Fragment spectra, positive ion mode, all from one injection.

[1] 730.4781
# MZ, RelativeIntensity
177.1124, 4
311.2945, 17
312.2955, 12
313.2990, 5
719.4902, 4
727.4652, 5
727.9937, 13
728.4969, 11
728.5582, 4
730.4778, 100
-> No formula scored well. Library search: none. tR 7.9 min.

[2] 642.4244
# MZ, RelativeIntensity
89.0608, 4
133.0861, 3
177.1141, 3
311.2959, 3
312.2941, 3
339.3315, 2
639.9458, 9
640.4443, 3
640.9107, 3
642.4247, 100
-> No formula scored well. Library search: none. tR 8.0 min.

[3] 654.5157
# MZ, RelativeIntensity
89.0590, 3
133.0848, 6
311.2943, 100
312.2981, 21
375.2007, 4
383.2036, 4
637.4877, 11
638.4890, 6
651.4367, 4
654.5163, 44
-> Likely CCCCCCCCCCCCCCCCCC(=O)OCCOCCOCCOCCOCCOCCOCCOCCO or a close isomer (C34H68O10, [M+NH4]+). Likely class: Fatty Acyls. tR 7.9 min.
Chance of each structure for C34H68O10 [M+NH4]+: CCCCCCCCCCCCCCCCCC(=O)OCCOCCOCCOCCOCCOCCOCCOCCO 0.72 | something else 0.28
Peak formulas, by exact mass: 654.5163 C34H72NO10+ precursor | 637.4877 C34H69O10+ (NH3 lost) | 311.2943 C20H39O2+
